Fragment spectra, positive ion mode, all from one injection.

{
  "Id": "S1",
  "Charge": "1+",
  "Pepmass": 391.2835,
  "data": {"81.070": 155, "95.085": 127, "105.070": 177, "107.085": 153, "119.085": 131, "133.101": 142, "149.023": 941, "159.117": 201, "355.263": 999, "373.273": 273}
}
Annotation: Likely 12-Ketolithocholic acid, CC(CCC(=O)O)C1CCC2C3CCC4CC(O)CCC4(C)C3CC(=O)C12C or a close isomer (C24H38O4, [M+H]+). Likely class: Steroids and steroid derivatives. (p = 0.74). Eluted at 2.8 min.
Peak formulas, by exact mass: 373.273 = C24H37O3+ (loss of H2O); 355.263 = C24H35O2+ (loss of 2 H2O); 159.117 = C12H15+; 149.023 = C8H5O3+; 133.101 = C10H13+; 119.085 = C9H11+; 107.085 = C8H11+; 105.070 = C8H9+; 95.085 = C7H11+; 81.070 = C6H9+
Structure candidates for C24H38O4 [M+H]+, most likely first: 12-Ketolithocholic acid, CC(CCC(=O)O)C1CCC2C3CCC4CC(O)CCC4(C)C3CC(=O)C12C, p=0.28; 3beta-Hydroxy-11-oxo-5beta-cholan-24-oic Acid, CC(CCC(=O)O)C1CCC2C3CCC4CC(O)CCC4(C)C3C(=O)CC12C, p=0.12; 3alpha,7beta-Dihydroxy-5beta-chol-22-en-24-oic Acid, CC(C=CC(=O)O)C1CCC2C3C(O)CC4CC(O)CCC4(C)C3CCC12C, p=0.06; 7beta-Hydroxy-12-oxo-5beta-cholan-24-oic Acid, CC(CCC(=O)O)C1CCC2C3C(O)CC4CCCCC4(C)C3CC(=O)C12C, p=0.05; something else, p=0.49

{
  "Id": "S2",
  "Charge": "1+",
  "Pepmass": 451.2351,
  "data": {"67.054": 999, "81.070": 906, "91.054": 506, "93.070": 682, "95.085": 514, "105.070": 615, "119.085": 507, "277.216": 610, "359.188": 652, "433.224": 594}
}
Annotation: Losses from the precursor: H2O to 433.224. Formula candidates: C23H36N2O5P+ (100% of fragment height); C24H36ClN2O4+ (100% of fragment height); C28H32N2NaO2+ (100% of fragment height). If right, neutral C23H35N2O5P, [M+H]+. If C23H36N2O5P+: main product ions: 433.224 C23H34N2O4P+, 277.216 C18H29O2+, 119.085 C9H11+, 105.070 C8H9+, 95.085 C7H11+, 93.070 C7H9+, 91.054 C7H7+, 81.070 C6H9+, 67.054 C5H7+. Eluted at 2.8 min.

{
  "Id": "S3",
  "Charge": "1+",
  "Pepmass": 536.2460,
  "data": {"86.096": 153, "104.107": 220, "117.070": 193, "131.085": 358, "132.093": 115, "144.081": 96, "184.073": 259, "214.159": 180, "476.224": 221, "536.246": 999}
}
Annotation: Losses from the precursor: C2H4O2 to 476.224. Low-mass fragments fit 144.081 C10H10N+, 131.085 C10H11+, 117.070 C9H9+, 104.107 C5H14NO+, 86.096 C5H12N+. Formula candidates: C25H39NNaO10+ (100% of fragment height). Eluted at 2.8 min.

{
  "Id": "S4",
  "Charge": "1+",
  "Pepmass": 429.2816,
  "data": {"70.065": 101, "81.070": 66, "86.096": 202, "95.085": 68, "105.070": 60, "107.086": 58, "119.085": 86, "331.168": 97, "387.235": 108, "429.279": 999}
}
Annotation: Losses from the precursor: C3H6 to 387.235. Low-mass fragments fit 119.085 C9H11+, 107.086 C8H11+, 105.070 C8H9+, 95.085 C7H11+, 86.096 C5H12N+, 81.070 C6H9+, 70.065 C4H8N+. Eluted at 2.8 min.

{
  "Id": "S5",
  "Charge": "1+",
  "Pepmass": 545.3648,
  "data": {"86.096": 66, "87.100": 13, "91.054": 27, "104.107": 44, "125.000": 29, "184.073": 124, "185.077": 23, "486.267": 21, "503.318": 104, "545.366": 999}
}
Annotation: Losses from the precursor: C3H6 to 503.318. Low-mass fragments fit 104.107 C5H14NO+, 91.054 C7H7+, 86.096 C5H12N+. Eluted at 2.9 min.

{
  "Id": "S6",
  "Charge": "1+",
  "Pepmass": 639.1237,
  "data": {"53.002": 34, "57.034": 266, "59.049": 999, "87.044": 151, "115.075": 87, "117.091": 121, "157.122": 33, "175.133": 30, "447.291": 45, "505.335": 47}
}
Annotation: Formula candidates: C20H31O23+ (73% of fragment height). If right, neutral C20H30O23, [M+H]+. If C20H31O23+: main product ions: 117.091 C6H13O2+, 115.075 C6H11O2+, 87.044 C4H7O2+, 59.049 C3H7O+, 57.034 C3H5O+. Eluted at 4.0 min.

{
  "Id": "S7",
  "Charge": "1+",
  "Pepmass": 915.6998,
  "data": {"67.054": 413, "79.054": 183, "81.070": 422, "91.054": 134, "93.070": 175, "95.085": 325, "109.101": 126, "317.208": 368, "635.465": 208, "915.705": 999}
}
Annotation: Ion C57H96NaO7+, likely [M+Na]+ of C57H96O7; structure open. (p = 0.81). Eluted at 4.3 min.
Peak formulas, by exact mass: 915.705 = C57H96NaO7+ (precursor); 317.208 = C18H30NaO3+; 109.101 = C8H13+; 95.085 = C7H11+; 93.070 = C7H9+; 91.054 = C7H7+; 81.070 = C6H9+; 79.054 = C6H7+; 67.054 = C5H7+

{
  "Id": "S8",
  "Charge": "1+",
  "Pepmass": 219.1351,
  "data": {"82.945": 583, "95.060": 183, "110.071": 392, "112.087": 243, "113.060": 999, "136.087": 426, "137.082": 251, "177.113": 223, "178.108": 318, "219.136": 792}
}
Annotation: Ion formula probably C10H15N6+. This ion alone may not settle the call. (p = 0.90). Eluted at 5.5 min.
Peak formulas, by exact mass: 219.136 = C10H15N6+ (precursor); 178.108 = C8H12N5+ (loss of C2H3N); 137.082 = C6H9N4+ (loss of C4H6N2); 136.087 = C7H10N3+ (loss of C3H5N3); 112.087 = C5H10N3+; 110.071 = C5H8N3+; 95.060 = C5H7N2+

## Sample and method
Organism or sample type: Mus musculus
Instrument: Q Exactive
Study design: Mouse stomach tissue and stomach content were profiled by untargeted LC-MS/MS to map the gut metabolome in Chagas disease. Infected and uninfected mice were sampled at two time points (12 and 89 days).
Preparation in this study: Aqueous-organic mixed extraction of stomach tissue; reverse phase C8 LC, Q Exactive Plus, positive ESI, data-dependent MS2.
Material: stomach tissue
Method: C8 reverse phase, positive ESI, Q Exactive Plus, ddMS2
Project: Mice GIMap Stomach Positive
